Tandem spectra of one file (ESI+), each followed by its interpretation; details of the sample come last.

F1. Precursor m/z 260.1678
[260.1652,100%] C16H22NO2+ (precursor) | [175.0627,36%] | [147.0676,26%] | [176.0677,20%] | [188.0711,18%] C11H10NO2+ loss of C5H12 | [186.0574,18%] | [146.0632,9%] | [258.1477,7%] | [172.0781,7%] | [133.0553,5%] | [252.9482,5%] | [131.0630,3%] | [159.0667,3%] | [187.0587,3%] | [104.0518,3%] | [174.0557,3%] C10H8NO2+ loss of C6H14 | [189.0771,3%] | [193.0692,2%] | [214.1167,2%] | [190.0433,2%] | [202.0867,2%] C12H12NO2+ loss of C4H10 | [218.1272,2%] | [130.0690,2%] | [158.0554,2%] | [162.0469,2%] | [216.9333,2%] | [174.9398,1%]
What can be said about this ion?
Ion C16H22NO2+, likely [M+H]+ of C16H21NO2; structure open. Estimated probability 0.75. Eluted at 4.6 min.
Chance of each structure for C16H21NO2 [M+H]+: 2-heptyl-3-hydroxy-4(1H)-Quinolone, CCCCCCCc1nc2ccccc2c(O)c1O, p=0.38; not listed, p=0.62

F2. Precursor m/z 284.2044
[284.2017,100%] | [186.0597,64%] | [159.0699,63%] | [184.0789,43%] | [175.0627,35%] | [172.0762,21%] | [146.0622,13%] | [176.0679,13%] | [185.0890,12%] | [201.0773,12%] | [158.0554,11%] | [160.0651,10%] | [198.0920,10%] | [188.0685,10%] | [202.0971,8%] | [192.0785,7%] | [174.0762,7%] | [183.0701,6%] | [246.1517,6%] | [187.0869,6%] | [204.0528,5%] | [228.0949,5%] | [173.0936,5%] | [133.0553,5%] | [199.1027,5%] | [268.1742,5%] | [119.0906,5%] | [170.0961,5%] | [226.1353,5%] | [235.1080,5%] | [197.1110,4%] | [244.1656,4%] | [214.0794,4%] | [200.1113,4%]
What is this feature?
Ion C19H26NO+, likely [M+H]+ of C19H25NO; structure open. Some main peaks are unassigned, so the spectrum may be mixed. Eluted at 4.6 min.

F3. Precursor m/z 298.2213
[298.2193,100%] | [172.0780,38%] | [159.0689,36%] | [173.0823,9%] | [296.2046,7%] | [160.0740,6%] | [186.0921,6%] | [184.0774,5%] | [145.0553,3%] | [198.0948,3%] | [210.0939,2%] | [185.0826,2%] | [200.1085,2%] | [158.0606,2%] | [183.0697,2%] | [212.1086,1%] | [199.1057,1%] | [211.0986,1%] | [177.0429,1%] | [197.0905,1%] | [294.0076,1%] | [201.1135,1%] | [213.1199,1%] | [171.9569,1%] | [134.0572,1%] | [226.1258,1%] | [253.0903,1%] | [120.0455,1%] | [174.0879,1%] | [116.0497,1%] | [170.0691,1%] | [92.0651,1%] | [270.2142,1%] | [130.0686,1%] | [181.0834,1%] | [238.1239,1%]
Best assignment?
[M+H]+ of C20H27NO; a weak lead is CCCCCCCCC=CCc1cc(=O)c2ccccc2[nH]1 or something close to it. Eluted at 4.6 min.

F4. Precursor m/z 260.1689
[175.0628,100%] | [186.0545,27%] | [188.0709,21%] C11H10NO2+ loss of C5H12 | [176.0657,19%] | [147.0663,16%] | [252.9553,12%] | [174.0594,11%] | [146.0592,10%] C9H8NO+ | [258.1463,10%] | [159.0673,7%] | [120.0495,6%] | [202.0818,6%] | [131.0485,5%] C9H7O+ | [189.0780,5%] | [216.0986,5%] | [187.0588,4%] | [148.0888,4%] | [200.0987,3%]
What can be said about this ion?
Ion C16H22NO2+, likely [M+H]+ of C16H21NO2; structure open. Estimated probability 0.75. Eluted at 4.6 min.
Chance of each structure for C16H21NO2 [M+H]+: 2-heptyl-3-hydroxy-4(1H)-Quinolone, CCCCCCCc1nc2ccccc2c(O)c1O, p=0.24; not listed, p=0.76

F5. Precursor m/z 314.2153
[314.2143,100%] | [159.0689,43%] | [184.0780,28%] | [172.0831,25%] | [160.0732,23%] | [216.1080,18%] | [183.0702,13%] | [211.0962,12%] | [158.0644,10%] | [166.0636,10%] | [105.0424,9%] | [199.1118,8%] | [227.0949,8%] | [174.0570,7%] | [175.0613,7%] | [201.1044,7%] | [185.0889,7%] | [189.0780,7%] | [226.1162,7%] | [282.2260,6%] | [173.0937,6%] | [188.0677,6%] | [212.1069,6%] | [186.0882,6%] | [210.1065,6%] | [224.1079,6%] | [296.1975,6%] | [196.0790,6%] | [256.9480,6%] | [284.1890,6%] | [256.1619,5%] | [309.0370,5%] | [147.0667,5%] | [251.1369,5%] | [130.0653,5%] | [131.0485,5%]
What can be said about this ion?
Best ion formula, uncertain: C20H28NO2+. This scan alone may not settle the call. Eluted at 4.6 min.

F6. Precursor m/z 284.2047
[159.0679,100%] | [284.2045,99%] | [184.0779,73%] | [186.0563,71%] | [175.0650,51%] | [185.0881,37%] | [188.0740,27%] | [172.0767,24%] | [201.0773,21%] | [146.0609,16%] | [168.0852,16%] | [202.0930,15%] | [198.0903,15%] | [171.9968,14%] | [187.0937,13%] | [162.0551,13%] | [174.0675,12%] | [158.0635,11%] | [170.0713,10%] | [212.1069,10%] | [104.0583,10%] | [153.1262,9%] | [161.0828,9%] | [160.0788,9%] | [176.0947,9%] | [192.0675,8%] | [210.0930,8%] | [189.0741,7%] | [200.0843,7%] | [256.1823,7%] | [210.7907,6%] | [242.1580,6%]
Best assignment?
Ion C19H26NO+, likely [M+H]+ of C19H25NO; structure open. Some main peaks are unassigned, so the spectrum may be mixed. Eluted at 4.6 min.

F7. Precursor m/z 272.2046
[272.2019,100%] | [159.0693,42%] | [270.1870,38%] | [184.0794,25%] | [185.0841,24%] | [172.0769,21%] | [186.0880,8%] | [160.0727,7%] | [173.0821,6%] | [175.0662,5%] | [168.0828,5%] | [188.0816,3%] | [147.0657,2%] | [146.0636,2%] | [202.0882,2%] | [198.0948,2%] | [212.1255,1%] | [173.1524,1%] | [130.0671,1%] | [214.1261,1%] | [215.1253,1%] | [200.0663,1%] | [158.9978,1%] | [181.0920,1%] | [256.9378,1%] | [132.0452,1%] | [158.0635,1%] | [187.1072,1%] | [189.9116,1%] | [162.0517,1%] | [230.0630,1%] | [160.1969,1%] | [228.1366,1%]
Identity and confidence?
Best ion formula, uncertain: C18H26NO+. This scan alone may not settle the call. Eluted at 4.6 min.

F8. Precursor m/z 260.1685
[260.1663,100%] C16H22NO2+ (precursor) | [175.0647,58%] | [186.0585,13%] | [258.1516,12%] | [188.0719,11%] C11H10NO2+ loss of C5H12 | [147.0689,8%] | [146.0607,5%] C9H8NO+ | [176.0658,5%] | [129.0568,3%] | [148.0733,3%] | [196.1012,3%] | [257.0911,3%] | [199.9221,2%] | [118.0772,2%] | [212.1440,2%] | [189.0676,2%] | [201.0860,2%] | [172.9595,2%] | [175.9905,2%] | [202.0934,1%]
Identity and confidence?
Ion C16H22NO2+, likely [M+H]+ of C16H21NO2; structure open. Estimated probability 0.76. Eluted at 4.6 min.
Chance of each structure for C16H21NO2 [M+H]+: 2-heptyl-3-hydroxy-4(1H)-Quinolone, CCCCCCCc1nc2ccccc2c(O)c1O, p=0.25; not listed, p=0.75

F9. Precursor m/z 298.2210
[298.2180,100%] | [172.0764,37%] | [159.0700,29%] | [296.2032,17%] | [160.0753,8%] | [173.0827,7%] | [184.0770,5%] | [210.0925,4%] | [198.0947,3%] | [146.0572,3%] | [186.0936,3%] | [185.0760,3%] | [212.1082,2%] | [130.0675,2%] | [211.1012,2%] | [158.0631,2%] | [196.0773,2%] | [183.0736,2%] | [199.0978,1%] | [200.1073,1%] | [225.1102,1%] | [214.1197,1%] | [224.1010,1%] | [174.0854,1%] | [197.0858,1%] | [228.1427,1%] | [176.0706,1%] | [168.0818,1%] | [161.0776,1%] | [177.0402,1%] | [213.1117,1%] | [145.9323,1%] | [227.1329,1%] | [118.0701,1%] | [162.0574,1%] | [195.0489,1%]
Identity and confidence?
[M+H]+ of C20H27NO; a weak lead is CCCCCCCCC=CCc1cc(=O)c2ccccc2[nH]1 or something close to it. Eluted at 4.7 min.

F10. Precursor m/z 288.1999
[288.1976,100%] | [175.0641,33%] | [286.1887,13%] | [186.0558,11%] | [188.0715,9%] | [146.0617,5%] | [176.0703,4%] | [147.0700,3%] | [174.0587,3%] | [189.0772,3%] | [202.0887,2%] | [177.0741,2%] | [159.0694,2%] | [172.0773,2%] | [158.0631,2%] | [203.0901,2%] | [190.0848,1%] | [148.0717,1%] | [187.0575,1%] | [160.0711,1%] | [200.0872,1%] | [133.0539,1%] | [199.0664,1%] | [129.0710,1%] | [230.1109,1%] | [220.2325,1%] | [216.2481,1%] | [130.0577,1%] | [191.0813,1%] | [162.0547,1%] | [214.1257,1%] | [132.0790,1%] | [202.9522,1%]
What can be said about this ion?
Likely magnesium adduct ion: MgC14H29N2ONa+. Estimated probability 0.58. Eluted at 4.7 min.

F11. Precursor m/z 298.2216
[298.2195,100%] C20H28NO+ (precursor) | [159.0690,47%] | [172.0765,29%] C11H10NO+ | [296.2024,15%] | [173.0822,11%] | [160.0743,7%] | [184.0763,7%] C12H10NO+ | [198.0947,4%] | [210.0929,4%] | [158.0626,3%] | [186.0901,3%] C12H12NO+ | [183.0695,3%] | [212.1038,2%] | [197.0838,2%] | [146.0608,2%] | [196.0768,2%] | [145.0515,1%] | [185.0828,1%] | [199.1006,1%] | [200.1074,1%] | [211.1007,1%] | [214.1246,1%] | [162.0567,1%] | [130.0648,1%] | [174.0835,1%] | [224.1063,1%] | [161.0752,1%] | [187.0983,1%] | [168.0837,1%] | [225.1152,1%] | [95.0855,1%] | [156.0846,1%] | [132.0753,1%] | [176.0662,1%] | [228.1410,1%] | [131.0665,1%]
What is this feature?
[M+H]+ of C20H27NO; a weak lead is CCCCCCCCC=CCc1cc(=O)c2ccccc2[nH]1 or something close to it. Class: Quinolines and derivatives. Estimated probability 0.51. Eluted at 4.7 min.
Chance of each structure for C20H27NO [M+H]+: CCCCCCCCC=CCc1cc(=O)c2ccccc2[nH]1, p=0.51; 2-[(E)-dec-1-enyl]-1-methylquinolin-4-one, CCCCCCCCC=Cc1cc(=O)c2ccccc2n1C, p=0.06; 2-octyl-1-prop-1-enylquinolin-4-one, CC=Cn1c(CCCCCCCC)cc(=O)c2ccccc21, p=0.04; not listed, p=0.39

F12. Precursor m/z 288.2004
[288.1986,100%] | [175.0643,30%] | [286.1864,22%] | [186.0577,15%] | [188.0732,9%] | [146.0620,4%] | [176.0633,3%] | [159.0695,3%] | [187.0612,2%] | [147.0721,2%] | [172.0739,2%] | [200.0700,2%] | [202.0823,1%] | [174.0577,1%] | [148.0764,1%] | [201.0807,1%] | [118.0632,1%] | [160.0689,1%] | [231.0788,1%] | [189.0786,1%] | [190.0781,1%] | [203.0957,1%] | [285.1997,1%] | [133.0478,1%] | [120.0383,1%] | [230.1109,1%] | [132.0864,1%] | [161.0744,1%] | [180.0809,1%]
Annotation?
Likely magnesium adduct ion: MgC14H29N2ONa+. Estimated probability 0.58. Eluted at 4.7 min.

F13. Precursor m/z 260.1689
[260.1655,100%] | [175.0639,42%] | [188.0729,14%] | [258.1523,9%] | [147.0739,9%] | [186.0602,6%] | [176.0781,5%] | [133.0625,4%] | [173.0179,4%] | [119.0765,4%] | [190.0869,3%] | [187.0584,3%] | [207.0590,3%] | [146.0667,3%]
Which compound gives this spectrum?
Likely calcium adduct ion: CaC15H26N+. This scan alone may not settle the call. Estimated probability 0.62. Eluted at 4.7 min.

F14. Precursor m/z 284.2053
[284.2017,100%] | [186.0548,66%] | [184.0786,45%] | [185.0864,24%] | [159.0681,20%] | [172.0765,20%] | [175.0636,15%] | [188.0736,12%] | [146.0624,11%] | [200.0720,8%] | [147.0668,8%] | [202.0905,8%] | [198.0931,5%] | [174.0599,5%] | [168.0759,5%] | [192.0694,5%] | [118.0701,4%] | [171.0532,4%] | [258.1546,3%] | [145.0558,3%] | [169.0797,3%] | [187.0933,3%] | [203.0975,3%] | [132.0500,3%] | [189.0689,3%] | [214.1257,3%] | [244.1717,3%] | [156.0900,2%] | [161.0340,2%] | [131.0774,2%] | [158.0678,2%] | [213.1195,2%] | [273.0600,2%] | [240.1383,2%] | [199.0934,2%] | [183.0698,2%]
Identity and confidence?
Likely calcium adduct ion: CaC13H30N3O+. Estimated probability 0.91. Eluted at 4.7 min.

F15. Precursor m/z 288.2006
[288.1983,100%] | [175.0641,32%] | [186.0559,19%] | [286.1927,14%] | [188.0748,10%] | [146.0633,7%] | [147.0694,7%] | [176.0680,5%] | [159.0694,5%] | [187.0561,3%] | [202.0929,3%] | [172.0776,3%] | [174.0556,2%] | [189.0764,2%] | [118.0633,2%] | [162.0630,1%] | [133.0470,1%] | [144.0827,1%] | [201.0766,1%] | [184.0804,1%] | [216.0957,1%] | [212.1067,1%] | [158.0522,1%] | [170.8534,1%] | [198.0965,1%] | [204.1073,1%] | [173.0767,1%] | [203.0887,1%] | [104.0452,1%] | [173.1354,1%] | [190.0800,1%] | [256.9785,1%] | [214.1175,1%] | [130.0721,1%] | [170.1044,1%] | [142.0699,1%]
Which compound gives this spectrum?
Likely magnesium adduct ion: MgC14H29N2ONa+. Estimated probability 0.58. Eluted at 4.8 min.

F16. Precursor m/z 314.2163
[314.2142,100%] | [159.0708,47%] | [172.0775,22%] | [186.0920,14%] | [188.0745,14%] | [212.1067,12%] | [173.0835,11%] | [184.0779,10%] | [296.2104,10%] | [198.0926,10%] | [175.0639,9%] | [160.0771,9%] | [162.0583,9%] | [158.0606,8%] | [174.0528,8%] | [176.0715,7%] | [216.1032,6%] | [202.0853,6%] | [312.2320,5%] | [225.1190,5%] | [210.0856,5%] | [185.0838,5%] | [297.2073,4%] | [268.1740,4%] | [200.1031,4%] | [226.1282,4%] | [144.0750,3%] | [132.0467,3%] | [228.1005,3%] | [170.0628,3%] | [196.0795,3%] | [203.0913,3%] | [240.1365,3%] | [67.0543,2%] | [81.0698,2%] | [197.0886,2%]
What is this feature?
Ion C20H28NO2+, likely [M+H]+ of C20H27NO2; structure open. Eluted at 4.8 min.

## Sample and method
Species: Pseudomonas aeruginosa
Mass spectrometer: microTOF LC
Preparation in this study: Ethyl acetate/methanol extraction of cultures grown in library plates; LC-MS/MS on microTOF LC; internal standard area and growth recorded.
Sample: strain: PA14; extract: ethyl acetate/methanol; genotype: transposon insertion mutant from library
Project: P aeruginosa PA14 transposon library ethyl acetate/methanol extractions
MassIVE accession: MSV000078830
